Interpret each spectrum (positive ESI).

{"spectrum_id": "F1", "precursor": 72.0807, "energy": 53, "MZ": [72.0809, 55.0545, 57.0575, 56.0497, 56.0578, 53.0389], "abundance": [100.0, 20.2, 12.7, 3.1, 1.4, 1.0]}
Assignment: C4H10N+; most likely C4H9N as [M+H]+. No structure assigned. (p = 0.90). Elutes at 1340 s.
Possible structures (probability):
  24% Pyrrolidine, C1CCNC1 as [M+H]+
  5% 1-amino-2-methylpropan-2-ol, CC(C)(O)CN as [M+H-H2O]+
  71% none of these
Peaks:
  72.0809 C4H10N+ precursor
  56.0497 C3H6N+ (loss of CH4)
  55.0545 C4H7+ (loss of NH3)

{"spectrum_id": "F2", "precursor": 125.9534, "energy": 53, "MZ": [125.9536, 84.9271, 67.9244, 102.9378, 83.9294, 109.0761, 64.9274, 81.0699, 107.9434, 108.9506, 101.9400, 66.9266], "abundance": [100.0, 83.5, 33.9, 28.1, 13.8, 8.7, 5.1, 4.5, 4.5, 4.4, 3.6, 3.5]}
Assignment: Reads as inorganic or metal-containing ion. (p = 0.80). Elutes at 1340 s.

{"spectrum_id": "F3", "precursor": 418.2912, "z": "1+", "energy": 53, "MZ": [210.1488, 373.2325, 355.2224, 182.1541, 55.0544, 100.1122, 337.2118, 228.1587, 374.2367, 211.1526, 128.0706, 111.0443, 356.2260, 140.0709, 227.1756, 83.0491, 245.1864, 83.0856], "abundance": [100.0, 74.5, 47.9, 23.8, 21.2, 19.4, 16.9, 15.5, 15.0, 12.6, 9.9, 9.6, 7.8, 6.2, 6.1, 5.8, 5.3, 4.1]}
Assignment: Tentative composition C20H40N3O6+. (p = 0.68). Elutes at 1341 s.
Peaks:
  373.2325 C18H33N2O6+ (loss of C2H7N)
  355.2224 C18H31N2O5+ (loss of C2H9NO)
  337.2118 C18H29N2O4+ (loss of C2H11NO2)
  245.1864 C12H25N2O3+
  228.1587 C12H22NO3+
  227.1756 C12H23N2O2+
  210.1488 C12H20NO2+
  182.1541 C11H20NO+
  140.0709 C7H10NO2+
  128.0706 C6H10NO2+
  111.0443 C6H7O2+
  100.1122 C6H14N+
  83.0856 C6H11+
  83.0491 C5H7O+
  55.0544 C4H7+

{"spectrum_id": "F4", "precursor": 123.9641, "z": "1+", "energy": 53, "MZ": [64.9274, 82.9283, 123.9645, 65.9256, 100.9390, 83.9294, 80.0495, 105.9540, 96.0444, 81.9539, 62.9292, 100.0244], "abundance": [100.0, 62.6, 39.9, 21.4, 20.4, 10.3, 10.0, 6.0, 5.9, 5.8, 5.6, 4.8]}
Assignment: Reads as inorganic or metal-containing ion. (p = 0.80) The spectrum may be mixed. Elutes at 1346 s.

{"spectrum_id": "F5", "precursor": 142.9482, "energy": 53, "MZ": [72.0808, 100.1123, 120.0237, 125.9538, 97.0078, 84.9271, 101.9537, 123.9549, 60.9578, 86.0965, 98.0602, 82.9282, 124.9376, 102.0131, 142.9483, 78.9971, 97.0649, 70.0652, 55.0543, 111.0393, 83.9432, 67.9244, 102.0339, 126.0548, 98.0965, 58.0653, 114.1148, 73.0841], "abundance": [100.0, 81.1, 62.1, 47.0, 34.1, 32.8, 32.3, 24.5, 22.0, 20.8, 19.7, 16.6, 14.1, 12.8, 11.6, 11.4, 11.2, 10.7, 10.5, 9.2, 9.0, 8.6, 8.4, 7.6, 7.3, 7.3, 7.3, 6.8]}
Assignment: Mass differences fit H2O to 124.9376, C2H4O2 to 82.9282. Formula: undetermined. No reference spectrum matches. Elutes at 1348 s.

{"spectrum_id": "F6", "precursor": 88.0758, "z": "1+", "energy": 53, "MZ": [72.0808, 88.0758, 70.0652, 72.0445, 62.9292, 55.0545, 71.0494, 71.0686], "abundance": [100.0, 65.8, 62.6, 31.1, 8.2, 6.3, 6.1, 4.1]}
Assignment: C4H10NO+; most likely C4H9NO as [M+H]+. No structure assigned. Elutes at 1349 s.

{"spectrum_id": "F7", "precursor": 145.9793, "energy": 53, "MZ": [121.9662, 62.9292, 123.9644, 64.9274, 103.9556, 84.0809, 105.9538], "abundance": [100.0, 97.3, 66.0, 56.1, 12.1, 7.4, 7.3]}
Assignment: Reads as inorganic or metal-containing ion. (p = 0.80) The spectrum may be mixed. Elutes at 1349 s.

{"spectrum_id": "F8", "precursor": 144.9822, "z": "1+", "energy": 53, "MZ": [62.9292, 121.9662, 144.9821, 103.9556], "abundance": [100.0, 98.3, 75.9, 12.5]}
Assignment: Reads as inorganic or metal-containing ion. (p = 0.80). Elutes at 1351 s.

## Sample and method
MS platform: Thermo Q Exactive Orbitrap
Run details: method: MS/MS positive mode; run type: pooled QC; chromatography: HILIC; SeQuant ZIC-pHILIC (150 x 4.2 mm, 5 um); material: Cultured cells
Dataset: Chemoresistant Cancer Cell Lines are Characterized by Migratory, Amino Acid Metabolism, Protein Catabolism and IFN1 Signalling Perturbations
